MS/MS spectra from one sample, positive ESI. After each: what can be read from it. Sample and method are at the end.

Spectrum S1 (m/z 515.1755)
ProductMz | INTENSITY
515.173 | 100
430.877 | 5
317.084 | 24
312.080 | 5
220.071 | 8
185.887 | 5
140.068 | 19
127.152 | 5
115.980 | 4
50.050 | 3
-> Best ion formula, uncertain: C21H32NaO13+. This scan alone may not settle the call. Observed at 1.4 min.

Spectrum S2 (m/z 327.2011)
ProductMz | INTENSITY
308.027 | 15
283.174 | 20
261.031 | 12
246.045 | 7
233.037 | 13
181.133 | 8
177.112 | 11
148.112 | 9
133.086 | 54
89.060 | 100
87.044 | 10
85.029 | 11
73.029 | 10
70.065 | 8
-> [M+H]+ of C14H30O8; best candidate, uncertain: heptaethylene glycol, OCCOCCOCCOCCOCCOCCOCCO. Likely class: Organooxygen compounds. Observed at 1.4 min.
Assigned peaks: 283.174 C12H27O7+; 177.112 C8H17O4+; 133.086 C6H13O3+; 89.060 C4H9O2+; 87.044 C4H7O2+; 85.029 C4H5O2+; 73.029 C3H5O2+
Ranked candidates for C14H30O8 [M+H]+: heptaethylene glycol, OCCOCCOCCOCCOCCOCCOCCO, p=0.56; not listed, p=0.44

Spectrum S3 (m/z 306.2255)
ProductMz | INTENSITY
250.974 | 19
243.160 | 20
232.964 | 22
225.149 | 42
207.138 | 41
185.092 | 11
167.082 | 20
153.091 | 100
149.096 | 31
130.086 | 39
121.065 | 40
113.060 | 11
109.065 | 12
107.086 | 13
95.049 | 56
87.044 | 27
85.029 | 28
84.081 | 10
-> Best ion formula, uncertain: C15H32NO5+. This scan alone may not settle the call. Observed at 1.4 min.
Assigned peaks: 243.160 C13H23O4+; 225.149 C13H21O3+; 207.138 C13H19O2+; 153.091 C9H13O2+; 149.096 C10H13O+; 121.065 C8H9O+; 113.060 C6H9O2+; 109.065 C7H9O+; 107.086 C8H11+; 95.049 C6H7O+; 87.044 C4H7O2+; 85.029 C4H5O2+

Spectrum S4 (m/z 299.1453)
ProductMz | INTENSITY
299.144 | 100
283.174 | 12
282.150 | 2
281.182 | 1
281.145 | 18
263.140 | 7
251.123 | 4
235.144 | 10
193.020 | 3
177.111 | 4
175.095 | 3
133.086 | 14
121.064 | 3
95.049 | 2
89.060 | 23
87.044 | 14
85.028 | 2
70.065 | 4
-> Low-mass fragments fit 133.086 C6H13O3+, 89.060 C4H9O2+, 87.044 C4H7O2+, 85.028 C4H5O2+, 70.065 C4H8N+. Often a marker: 133.086 (polyethylene glycol unit), 89.060 (polyethylene glycol unit), 70.065 (proline immonium); isomers are possible. Observed at 1.4 min.

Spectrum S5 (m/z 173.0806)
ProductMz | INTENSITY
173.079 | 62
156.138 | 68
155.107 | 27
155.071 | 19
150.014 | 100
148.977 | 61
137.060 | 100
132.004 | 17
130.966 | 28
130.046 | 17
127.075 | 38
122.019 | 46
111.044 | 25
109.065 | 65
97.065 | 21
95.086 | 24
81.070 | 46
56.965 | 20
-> Losses from the precursor: H2O to 155.071, 2 H2O to 137.060, CH2O2 to 127.075, CH2O2 + H2O to 109.065. Low-mass fragments fit 155.071 C8H11O3+, 127.075 C7H11O2+, 111.044 C6H7O2+, 109.065 C7H9O+, 97.065 C6H9O+, 95.086 C7H11+, 81.070 C6H9+. Observed at 1.4 min.

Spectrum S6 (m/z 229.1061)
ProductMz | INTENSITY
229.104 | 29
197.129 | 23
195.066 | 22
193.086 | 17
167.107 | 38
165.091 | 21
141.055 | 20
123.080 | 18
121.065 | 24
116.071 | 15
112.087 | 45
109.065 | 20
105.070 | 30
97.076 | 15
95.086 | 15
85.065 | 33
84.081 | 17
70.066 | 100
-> Losses from the precursor: 2 H2O to 193.086, CH2O2 + H2O to 165.091. Low-mass fragments fit 141.055 C7H9O3+, 121.065 C8H9O+, 105.070 C8H9+, 97.076 C5H9N2+, 95.086 C7H11+, 85.065 C5H9O+, 84.081 C5H10N+, 70.066 C4H8N+. Often a marker: 84.081 (lysine or pipecolate immonium), 70.066 (proline immonium); isomers are possible. Observed at 1.5 min.

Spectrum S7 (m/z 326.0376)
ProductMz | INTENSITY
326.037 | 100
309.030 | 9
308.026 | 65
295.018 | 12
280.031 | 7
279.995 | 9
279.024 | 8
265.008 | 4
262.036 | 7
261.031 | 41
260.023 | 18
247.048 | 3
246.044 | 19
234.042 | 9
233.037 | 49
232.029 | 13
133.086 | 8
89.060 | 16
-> [M+H]+ of C11H11N5O3S2, probably Urothion, CSc1c(C(O)CO)sc2nc3nc(N)[nH]c(=O)c3nc12. Observed at 1.5 min.
Assigned peaks: 326.037 C11H12N5O3S2+ precursor; 308.026 C11H10N5O2S2+; 295.018 C10H9N5O2S2+•; 280.031 C10H10N5OS2+; 279.995 C9H6N5O2S2+; 279.024 C10H9N5OS2+•; 261.031 C10H7N5O2S+•; 260.023 C10H6N5O2S+; 246.044 C10H8N5OS+; 233.037 C9H7N5OS+•; 232.029 C9H6N5OS+
Ranked candidates for C11H11N5O3S2 [M+H]+: Urothion, CSc1c(C(O)CO)sc2nc3nc(N)[nH]c(=O)c3nc12, p=0.73; not listed, p=0.27

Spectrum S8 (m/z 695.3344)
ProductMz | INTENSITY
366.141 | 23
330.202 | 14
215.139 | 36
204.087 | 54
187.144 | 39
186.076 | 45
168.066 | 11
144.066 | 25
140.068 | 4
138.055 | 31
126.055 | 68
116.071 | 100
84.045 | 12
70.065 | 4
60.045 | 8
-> Best ion formula, uncertain: C29H51N4O15+. Observed at 1.5 min.
Assigned peaks: 366.141 C14H24NO10+; 330.202 C15H28N3O5+; 215.139 C10H19N2O3+; 204.087 C8H14NO5+; 187.144 C9H19N2O2+; 186.076 C8H12NO4+; 168.066 C8H10NO3+; 144.066 C6H10NO3+; 138.055 C7H8NO2+; 126.055 C6H8NO2+; 116.071 C5H10NO2+; 84.045 C4H6NO+; 70.065 C4H8N+; 60.045 C2H6NO+

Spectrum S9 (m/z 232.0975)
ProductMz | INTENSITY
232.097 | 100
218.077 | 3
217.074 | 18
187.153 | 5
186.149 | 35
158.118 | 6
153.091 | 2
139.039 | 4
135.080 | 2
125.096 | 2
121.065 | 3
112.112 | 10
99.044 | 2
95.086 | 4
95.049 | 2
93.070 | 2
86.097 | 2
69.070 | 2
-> Low-mass fragments fit 121.065 C8H9O+, 99.044 C5H7O2+, 95.086 C7H11+, 95.049 C6H7O+, 93.070 C7H9+, 69.070 C5H9+. Observed at 1.5 min.

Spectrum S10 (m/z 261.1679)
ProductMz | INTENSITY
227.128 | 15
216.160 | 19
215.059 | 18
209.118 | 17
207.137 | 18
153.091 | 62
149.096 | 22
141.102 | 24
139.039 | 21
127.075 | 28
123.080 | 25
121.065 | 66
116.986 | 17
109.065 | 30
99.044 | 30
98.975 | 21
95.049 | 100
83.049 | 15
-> Best ion formula, uncertain: C13H25O5+. Observed at 1.5 min.
Assigned peaks: 227.128 C12H19O4+; 209.118 C12H17O3+; 207.137 C13H19O2+; 149.096 C10H13O+; 139.039 C7H7O3+; 127.075 C7H11O2+; 123.080 C8H11O+; 121.065 C8H9O+; 109.065 C7H9O+; 99.044 C5H7O2+; 95.049 C6H7O+; 83.049 C5H7O+

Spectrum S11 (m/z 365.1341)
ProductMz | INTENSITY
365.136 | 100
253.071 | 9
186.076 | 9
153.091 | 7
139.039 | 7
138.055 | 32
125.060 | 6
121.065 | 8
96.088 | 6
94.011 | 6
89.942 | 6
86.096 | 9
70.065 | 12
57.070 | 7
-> Candidate ion formulas, none certain: C17H21N2O7+ 0.73. If right, neutral C17H20N2O7, [M+H]+. Under C17H21N2O7+: fragment formulas: 253.071 C12H13O6+, 186.076 C8H12NO4+, 153.091 C9H13O2+, 139.039 C7H7O3+, 138.055 C7H8NO2+, 125.060 C7H9O2+, 121.065 C8H9O+, 86.096 C5H12N+, 70.065 C4H8N+, 57.070 C4H9+. Observed at 1.5 min.

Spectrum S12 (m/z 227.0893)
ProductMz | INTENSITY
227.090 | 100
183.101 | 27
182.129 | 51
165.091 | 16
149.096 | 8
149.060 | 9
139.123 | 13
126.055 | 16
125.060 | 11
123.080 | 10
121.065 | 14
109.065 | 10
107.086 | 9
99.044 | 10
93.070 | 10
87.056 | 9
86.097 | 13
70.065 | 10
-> Low-mass fragments fit 99.044 C5H7O2+, 87.056 C3H7N2O+, 70.065 C4H8N+. Often a marker: 70.065 (proline immonium); isomers are possible. Observed at 1.5 min.

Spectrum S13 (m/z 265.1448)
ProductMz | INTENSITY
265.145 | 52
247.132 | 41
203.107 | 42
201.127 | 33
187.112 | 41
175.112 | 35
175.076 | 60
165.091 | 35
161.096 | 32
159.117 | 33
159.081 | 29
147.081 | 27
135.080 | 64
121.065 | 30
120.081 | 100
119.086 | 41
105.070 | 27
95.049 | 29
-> Low-mass fragments fit 159.117 C12H15+, 121.065 C8H9O+, 120.081 C8H10N+, 119.086 C9H11+, 105.070 C8H9+, 95.049 C6H7O+. Often a marker: 120.081 (phenylalanine immonium); isomers are possible. Observed at 1.5 min.

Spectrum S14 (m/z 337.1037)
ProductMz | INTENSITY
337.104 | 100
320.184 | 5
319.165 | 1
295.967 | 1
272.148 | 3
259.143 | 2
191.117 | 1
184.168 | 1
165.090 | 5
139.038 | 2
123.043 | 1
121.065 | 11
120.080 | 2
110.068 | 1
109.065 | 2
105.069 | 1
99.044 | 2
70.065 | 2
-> Low-mass fragments fit 121.065 C8H9O+, 120.080 C8H10N+, 105.069 C8H9+, 70.065 C4H8N+. Often a marker: 120.080 (phenylalanine immonium), 70.065 (proline immonium); isomers are possible. Observed at 1.5 min.

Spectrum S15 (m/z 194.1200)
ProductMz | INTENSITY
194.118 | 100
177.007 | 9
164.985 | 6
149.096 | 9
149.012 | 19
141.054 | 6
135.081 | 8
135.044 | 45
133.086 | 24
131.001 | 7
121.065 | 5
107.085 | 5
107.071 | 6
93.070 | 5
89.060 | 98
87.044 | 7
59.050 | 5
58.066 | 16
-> Likely formula C11H15NO2 ([M+H]+, ion C11H16NO2+). Observed at 1.5 min.
Assigned peaks: 194.118 C11H16NO2+ precursor; 149.096 C10H13O+; 135.081 C9H11O+; 135.044 C8H7O2+; 121.065 C8H9O+; 107.085 C8H11+; 93.070 C7H9+; 87.044 C4H7O2+; 59.050 C3H7O+; 58.066 C3H8N+

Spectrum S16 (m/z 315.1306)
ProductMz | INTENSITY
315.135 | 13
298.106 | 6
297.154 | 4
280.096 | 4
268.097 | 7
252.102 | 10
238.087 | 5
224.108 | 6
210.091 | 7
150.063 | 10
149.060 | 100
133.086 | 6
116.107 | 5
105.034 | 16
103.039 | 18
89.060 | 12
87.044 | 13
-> Candidate ion formulas, none certain: C12H19N4O6+ 0.57. If right, neutral C12H18N4O6, [M+H]+. Under C12H19N4O6+: peaks explained: 149.060 C9H9O2+, 133.086 C6H13O3+, 116.107 C6H14NO+, 105.034 C7H5O+, 103.039 C4H7O3+, 89.060 C4H9O2+, 87.044 C4H7O2+. Observed at 1.5 min.

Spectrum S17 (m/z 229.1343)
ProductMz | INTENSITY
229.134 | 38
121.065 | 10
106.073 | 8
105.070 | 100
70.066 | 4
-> Low-mass fragments fit 121.065 C8H9O+, 105.070 C8H9+. Candidate ion formulas, none certain: C14H17N2O+ 0.09. Observed at 1.6 min.

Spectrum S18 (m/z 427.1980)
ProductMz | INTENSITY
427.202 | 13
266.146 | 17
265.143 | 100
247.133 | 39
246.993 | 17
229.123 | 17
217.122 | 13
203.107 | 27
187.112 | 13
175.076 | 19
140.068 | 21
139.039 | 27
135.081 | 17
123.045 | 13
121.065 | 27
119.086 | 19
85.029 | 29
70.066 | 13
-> Low-mass fragments fit 135.081 C9H11O+, 123.045 C7H7O2+, 121.065 C8H9O+, 119.086 C9H11+, 85.029 C4H5O2+, 70.066 C4H8N+. Candidate ion formulas, none certain: C22H27N4O5+ 0.31. Observed at 1.6 min.

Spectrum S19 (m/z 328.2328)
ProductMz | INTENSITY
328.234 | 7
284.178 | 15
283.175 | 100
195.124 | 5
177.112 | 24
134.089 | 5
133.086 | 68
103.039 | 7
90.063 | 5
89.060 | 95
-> [M+NH4]+ of C14H30O7; best candidate, uncertain: CCOCCOCCOCCOCCOCCOCCO. Likely class: Organooxygen compounds. Observed at 1.6 min.
Assigned peaks: 328.234 C14H34NO7+ precursor; 283.175 C12H27O7+; 195.124 C8H19O5+; 177.112 C8H17O4+; 133.086 C6H13O3+; 103.039 C4H7O3+; 89.060 C4H9O2+
Ranked candidates for C14H30O7 [M+NH4]+: CCOCCOCCOCCOCCOCCOCCO, p=0.62; not listed, p=0.38

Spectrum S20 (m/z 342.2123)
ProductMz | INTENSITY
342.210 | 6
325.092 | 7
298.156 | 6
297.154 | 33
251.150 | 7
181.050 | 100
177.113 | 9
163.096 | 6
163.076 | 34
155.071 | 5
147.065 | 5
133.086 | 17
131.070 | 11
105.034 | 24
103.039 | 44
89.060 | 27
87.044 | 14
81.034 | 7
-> Likely formula C14H28O8 ([M+NH4]+, ion C14H32NO8+). Observed at 1.6 min.
Assigned peaks: 342.210 C14H32NO8+ precursor; 297.154 C12H25O8+; 251.150 C11H23O6+; 181.050 C9H9O4+; 177.113 C8H17O4+; 163.096 C7H15O4+; 163.076 C10H11O2+; 155.071 C8H11O3+; 147.065 C6H11O4+; 133.086 C6H13O3+; 131.070 C6H11O3+; 105.034 C7H5O+; 103.039 C4H7O3+; 89.060 C4H9O2+; 87.044 C4H7O2+; 81.034 C5H5O+
Ranked candidates for C14H28O8 [M+NH4]+: CCOC(=O)COCCOCCOCCOCCOCCO, p=0.12; not listed, p=0.88

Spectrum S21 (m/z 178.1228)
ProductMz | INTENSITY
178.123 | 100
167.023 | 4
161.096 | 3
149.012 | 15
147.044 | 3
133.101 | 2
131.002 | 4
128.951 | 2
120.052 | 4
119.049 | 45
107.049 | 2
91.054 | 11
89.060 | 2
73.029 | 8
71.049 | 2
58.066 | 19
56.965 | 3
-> Likely formula C11H16NO ([M]+, ion C11H16NO+). Observed at 1.6 min.
Assigned peaks: 178.123 C11H16NO+ precursor; 161.096 C11H13O+; 133.101 C10H13+; 119.049 C8H7O+; 107.049 C7H7O+; 91.054 C7H7+; 71.049 C4H7O+; 58.066 C3H8N+
Ranked candidates for C11H16NO [M]+: trimethyl(phenacyl)azanium, C[N+](C)(C)CC(=O)c1ccccc1, p=0.50; not listed, p=0.50

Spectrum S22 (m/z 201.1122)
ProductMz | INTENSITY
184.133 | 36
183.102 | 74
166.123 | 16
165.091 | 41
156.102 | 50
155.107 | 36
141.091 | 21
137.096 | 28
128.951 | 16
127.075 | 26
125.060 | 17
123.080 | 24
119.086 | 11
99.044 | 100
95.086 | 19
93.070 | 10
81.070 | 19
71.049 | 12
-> Likely formula C10H16O4 ([M+H]+, ion C10H17O4+). Observed at 1.6 min.
Assigned peaks: 183.102 C10H15O3+; 165.091 C10H13O2+; 155.107 C9H15O2+; 141.091 C8H13O2+; 137.096 C9H13O+; 127.075 C7H11O2+; 125.060 C7H9O2+; 123.080 C8H11O+; 119.086 C9H11+; 99.044 C5H7O2+; 95.086 C7H11+; 93.070 C7H9+; 81.070 C6H9+; 71.049 C4H7O+
Ranked candidates for C10H16O4 [M+H]+: 6,9-dioxo-decanoic acid, CC(=O)CCC(=O)CCCCC(=O)O, p=0.33; not listed, p=0.67

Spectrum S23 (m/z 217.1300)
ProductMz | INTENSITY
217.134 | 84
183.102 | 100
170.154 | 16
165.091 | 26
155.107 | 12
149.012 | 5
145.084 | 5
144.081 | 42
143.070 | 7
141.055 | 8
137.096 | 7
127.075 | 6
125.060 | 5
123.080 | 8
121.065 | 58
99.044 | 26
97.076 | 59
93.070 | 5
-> Low-mass fragments fit 155.107 C9H15O2+, 143.070 C7H11O3+, 137.096 C9H13O+, 97.076 C5H9N2+. Observed at 1.6 min.

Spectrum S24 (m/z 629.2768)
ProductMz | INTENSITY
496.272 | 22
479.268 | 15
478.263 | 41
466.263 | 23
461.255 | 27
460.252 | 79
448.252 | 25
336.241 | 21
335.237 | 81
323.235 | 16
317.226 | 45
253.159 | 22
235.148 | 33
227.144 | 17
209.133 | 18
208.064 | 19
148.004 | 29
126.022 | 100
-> Best ion formula, uncertain: C26H49N2O11S2+. Observed at 1.6 min.
Assigned peaks: 478.263 C22H40NO10+; 460.252 C23H40O7S+•; 227.144 C16H19O+; 208.064 C7H14NO4S+; 126.022 C2H8NO3S+

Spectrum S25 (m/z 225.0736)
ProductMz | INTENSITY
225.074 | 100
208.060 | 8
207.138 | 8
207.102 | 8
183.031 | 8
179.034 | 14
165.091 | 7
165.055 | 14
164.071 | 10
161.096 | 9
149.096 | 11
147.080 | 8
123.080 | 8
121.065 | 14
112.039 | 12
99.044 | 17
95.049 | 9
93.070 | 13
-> Best ion formula, uncertain: C9H14NaO5+. This scan alone may not settle the call. Observed at 1.6 min.

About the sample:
Species: Homo sapiens
Instrument: Q Exactive
Material: feces
Extract: ethanol-water (9:1)
Time: day 6
Method: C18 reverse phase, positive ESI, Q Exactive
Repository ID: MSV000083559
